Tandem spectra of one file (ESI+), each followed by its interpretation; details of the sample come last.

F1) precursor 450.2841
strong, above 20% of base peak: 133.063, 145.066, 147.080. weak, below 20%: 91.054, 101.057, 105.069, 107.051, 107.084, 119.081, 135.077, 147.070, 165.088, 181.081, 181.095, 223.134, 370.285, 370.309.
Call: Ion C25H40NO6+, likely [M+NH4]+ of C25H36O6; structure open. A better scan would help confirm this. Estimated probability 0.92. tR 9.0 min.
Peaks: 91.054 C7H7+; 105.069 C8H9+; 107.084 C8H11+; 133.063 C9H9O+; 145.066 C10H9O+; 147.080 C10H11O+; 223.134 C13H19O3+

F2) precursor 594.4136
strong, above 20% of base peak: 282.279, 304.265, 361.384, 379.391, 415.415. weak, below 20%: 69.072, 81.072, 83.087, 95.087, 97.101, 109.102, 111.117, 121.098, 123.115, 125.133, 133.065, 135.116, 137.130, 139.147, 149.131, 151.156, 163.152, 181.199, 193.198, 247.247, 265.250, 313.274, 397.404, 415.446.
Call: Low-mass fragments fit 125.133 C9H17+, 111.117 C8H15+, 109.102 C8H13+, 97.101 C7H13+, 95.087 C7H11+, 83.087 C6H11+. tR 8.9 min.

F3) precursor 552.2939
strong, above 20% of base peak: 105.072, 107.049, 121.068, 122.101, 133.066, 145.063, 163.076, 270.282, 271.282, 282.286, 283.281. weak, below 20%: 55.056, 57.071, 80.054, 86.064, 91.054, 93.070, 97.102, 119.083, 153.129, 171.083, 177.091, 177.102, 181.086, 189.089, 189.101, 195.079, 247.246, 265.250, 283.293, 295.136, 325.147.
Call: Ion formula probably C32H42NO7+. A better scan would help confirm this. Much of the strong signal is not assigned to this ion. tR 9.0 min.

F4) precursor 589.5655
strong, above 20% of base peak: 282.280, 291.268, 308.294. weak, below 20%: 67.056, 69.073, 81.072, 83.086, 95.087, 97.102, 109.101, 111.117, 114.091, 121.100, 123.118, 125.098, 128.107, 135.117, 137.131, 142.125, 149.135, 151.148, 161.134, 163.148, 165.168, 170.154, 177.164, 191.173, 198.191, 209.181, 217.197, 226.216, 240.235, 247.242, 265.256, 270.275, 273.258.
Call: Ion formula probably C38H73N2O2+. Estimated probability 0.71. tR 8.9 min.
Peaks: 81.072 C6H9+; 83.086 C6H11+; 95.087 C7H11+; 97.102 C7H13+; 109.101 C8H13+; 111.117 C8H15+; 114.091 C6H12NO+; 123.118 C9H15+; 128.107 C7H14NO+; 135.117 C10H15+; 137.131 C10H17+; 151.148 C11H19+; 161.134 C12H17+; 163.148 C12H19+; 170.154 C10H20NO+; 177.164 C13H21+; 217.197 C16H25+; 226.216 C14H28NO+; 240.235 C15H30NO+; 247.242 C18H31+; 265.256 C18H33O+; 273.258 C20H33+; 282.280 C18H36NO+; 291.268 C20H35O+; 308.294 C20H38NO+

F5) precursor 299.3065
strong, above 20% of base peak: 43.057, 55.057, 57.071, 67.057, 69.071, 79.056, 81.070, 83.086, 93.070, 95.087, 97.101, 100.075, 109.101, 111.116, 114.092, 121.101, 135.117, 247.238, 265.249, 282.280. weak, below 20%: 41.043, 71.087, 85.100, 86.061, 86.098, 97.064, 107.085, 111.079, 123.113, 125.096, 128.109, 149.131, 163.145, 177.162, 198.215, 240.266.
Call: Ion formula probably C18H39N2O+. Estimated probability 0.63. tR 8.8 min.
Peaks: 57.071 C4H9+; 69.071 C5H9+; 71.087 C5H11+; 79.056 C6H7+; 81.070 C6H9+; 83.086 C6H11+; 85.100 C6H13+; 86.061 C4H8NO+; 93.070 C7H9+; 95.087 C7H11+; 97.064 C6H9O+; 97.101 C7H13+; 100.075 C5H10NO+; 107.085 C8H11+; 109.101 C8H13+; 111.079 C7H11O+; 111.116 C8H15+; 114.092 C6H12NO+; 121.101 C9H13+; 125.096 C8H13O+; 135.117 C10H15+; 282.280 C18H36NO+ (NH3 lost)
Chance of each structure for C18H38N2O [M+H]+: 12-aminooctadecanamide, CCCCCCC(N)CCCCCCCCCCC(N)=O (0.15); something else (0.85)

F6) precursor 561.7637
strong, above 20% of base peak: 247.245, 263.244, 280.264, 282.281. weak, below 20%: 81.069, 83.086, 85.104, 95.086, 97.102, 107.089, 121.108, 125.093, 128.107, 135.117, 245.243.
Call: Low-mass fragments fit 97.102 C7H13+, 95.086 C7H11+. tR 8.8 min.

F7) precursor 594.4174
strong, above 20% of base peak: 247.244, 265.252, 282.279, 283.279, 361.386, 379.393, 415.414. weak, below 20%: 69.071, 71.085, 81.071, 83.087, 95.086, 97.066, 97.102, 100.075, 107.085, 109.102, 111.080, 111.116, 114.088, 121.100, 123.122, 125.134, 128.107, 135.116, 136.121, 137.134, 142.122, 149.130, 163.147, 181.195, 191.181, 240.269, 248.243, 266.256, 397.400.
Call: Low-mass fragments fit 137.134 C10H17+, 125.134 C9H17+, 111.116 C8H15+, 109.102 C8H13+, 97.102 C7H13+, 95.086 C7H11+, 83.087 C6H11+, 81.071 C6H9+, 69.071 C5H9+. tR 8.9 min.

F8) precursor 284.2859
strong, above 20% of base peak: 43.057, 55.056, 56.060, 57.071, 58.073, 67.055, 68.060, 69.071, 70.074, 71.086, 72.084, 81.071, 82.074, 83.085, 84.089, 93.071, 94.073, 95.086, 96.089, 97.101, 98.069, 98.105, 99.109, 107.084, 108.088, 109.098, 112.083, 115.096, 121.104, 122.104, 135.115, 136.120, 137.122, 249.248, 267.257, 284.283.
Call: Precursor loses H2O + NH3 to 249.248. Low-mass fragments fit 83.085 C6H11+, 81.071 C6H9+, 71.086 C5H11+, 69.071 C5H9+, 67.055 C5H7+, 57.071 C4H9+, 55.056 C4H7+. tR 8.8 min.

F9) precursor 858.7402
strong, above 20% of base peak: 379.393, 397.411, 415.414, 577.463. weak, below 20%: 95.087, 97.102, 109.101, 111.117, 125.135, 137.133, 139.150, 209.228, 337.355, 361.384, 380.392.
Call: Low-mass fragments fit 111.117 C8H15+, 97.102 C7H13+. tR 8.9 min.

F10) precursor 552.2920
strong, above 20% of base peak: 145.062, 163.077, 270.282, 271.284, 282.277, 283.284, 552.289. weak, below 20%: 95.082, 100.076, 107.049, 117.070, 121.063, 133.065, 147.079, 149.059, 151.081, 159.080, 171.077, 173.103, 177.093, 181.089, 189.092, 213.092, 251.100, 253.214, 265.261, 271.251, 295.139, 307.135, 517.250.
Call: Ion formula probably C32H42NO7+. A better scan would help confirm this. tR 8.9 min.

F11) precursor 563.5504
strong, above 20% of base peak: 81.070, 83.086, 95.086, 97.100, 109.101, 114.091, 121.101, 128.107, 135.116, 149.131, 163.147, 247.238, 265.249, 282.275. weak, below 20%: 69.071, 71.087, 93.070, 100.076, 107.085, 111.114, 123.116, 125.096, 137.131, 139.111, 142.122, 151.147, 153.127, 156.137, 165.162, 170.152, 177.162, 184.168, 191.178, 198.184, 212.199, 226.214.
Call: The ion is C36H71N2O2+. A better scan would help confirm this. Estimated probability 0.98. tR 8.9 min.
Peaks: 69.071 C5H9+; 71.087 C5H11+; 81.070 C6H9+; 83.086 C6H11+; 93.070 C7H9+; 95.086 C7H11+; 97.100 C7H13+; 100.076 C5H10NO+; 107.085 C8H11+; 109.101 C8H13+; 114.091 C6H12NO+; 121.101 C9H13+; 123.116 C9H15+; 125.096 C8H13O+; 128.107 C7H14NO+; 135.116 C10H15+; 137.131 C10H17+; 139.111 C9H15O+; 142.122 C8H16NO+; 149.131 C11H17+; 153.127 C10H17O+; 156.137 C9H18NO+; 184.168 C11H22NO+; 191.178 C14H23+; 198.184 C12H24NO+; 247.238 C13H31N2O2+

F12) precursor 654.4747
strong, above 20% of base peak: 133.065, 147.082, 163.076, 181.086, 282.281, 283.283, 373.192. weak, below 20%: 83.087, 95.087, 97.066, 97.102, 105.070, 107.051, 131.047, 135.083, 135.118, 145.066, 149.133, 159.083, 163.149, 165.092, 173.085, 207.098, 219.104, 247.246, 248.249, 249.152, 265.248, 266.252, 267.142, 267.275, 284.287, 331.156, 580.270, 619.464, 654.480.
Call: Low-mass fragments fit 149.133 C11H17+, 135.118 C10H15+, 97.102 C7H13+, 95.087 C7H11+. tR 8.8 min.

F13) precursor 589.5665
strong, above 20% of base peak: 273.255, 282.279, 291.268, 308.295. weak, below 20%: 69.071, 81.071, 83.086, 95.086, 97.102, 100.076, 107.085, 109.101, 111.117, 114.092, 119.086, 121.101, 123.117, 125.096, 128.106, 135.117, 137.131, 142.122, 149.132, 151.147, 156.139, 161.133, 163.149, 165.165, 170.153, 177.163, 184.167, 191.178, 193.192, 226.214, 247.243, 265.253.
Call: Ion formula probably C38H73N2O2+. Estimated probability 0.71. tR 8.9 min.
Peaks: 69.071 C5H9+; 81.071 C6H9+; 83.086 C6H11+; 95.086 C7H11+; 97.102 C7H13+; 100.076 C5H10NO+; 109.101 C8H13+; 111.117 C8H15+; 121.101 C9H13+; 123.117 C9H15+; 128.106 C7H14NO+; 135.117 C10H15+; 137.131 C10H17+; 149.132 C11H17+; 151.147 C11H19+; 177.163 C13H21+; 191.178 C9H23N2O2+; 247.243 C18H31+; 265.253 C18H33O+; 282.279 C18H36NO+; 291.268 C20H35O+; 308.295 C20H38NO+

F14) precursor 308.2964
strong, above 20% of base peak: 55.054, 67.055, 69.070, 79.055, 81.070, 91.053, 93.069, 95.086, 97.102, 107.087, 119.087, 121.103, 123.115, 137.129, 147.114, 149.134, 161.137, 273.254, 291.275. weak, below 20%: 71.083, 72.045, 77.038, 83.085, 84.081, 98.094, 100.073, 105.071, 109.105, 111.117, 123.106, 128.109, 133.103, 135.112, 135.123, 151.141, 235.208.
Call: Ion C20H38NO+, likely [M+H]+ of C20H37NO; structure open. Estimated probability 0.73. tR 8.9 min.
Peaks: 55.054 C4H7+; 67.055 C5H7+; 69.070 C5H9+; 72.045 C3H6NO+; 77.038 C6H5+; 79.055 C6H7+; 81.070 C6H9+; 83.085 C6H11+; 84.081 C5H10N+; 91.053 C7H7+; 93.069 C7H9+; 95.086 C7H11+; 97.102 C7H13+; 105.071 C8H9+; 107.087 C8H11+; 111.117 C8H15+; 119.087 C9H11+; 121.103 C9H13+; 133.103 C10H13+; 149.134 C11H17+; 235.208 C16H27O+ (C4H11N lost)

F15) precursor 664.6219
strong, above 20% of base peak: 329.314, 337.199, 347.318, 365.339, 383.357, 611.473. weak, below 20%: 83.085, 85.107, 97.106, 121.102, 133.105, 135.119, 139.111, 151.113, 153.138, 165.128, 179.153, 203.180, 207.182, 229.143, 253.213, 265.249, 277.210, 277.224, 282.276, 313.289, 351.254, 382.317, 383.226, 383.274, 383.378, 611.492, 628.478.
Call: Ion formula probably C42H82NO4+. Another ion of the same compound would help confirm this. Estimated probability 0.64. tR 8.9 min.
Peaks: 83.085 C6H11+; 121.102 C9H13+; 139.111 C9H15O+; 151.113 C10H15O+; 165.128 C11H17O+; 203.180 C15H23+; 229.143 C12H21O4+; 313.289 C23H37+; 347.318 C20H43O4+; 351.254 C21H35O4+; 365.339 C24H45O2+; 383.357 C24H47O3+

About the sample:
Source given for the study: unidentified soil organisms
MS platform: TripleTOF 5600
Sample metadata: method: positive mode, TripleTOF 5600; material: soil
Title: Nitrogen deposition soil samples
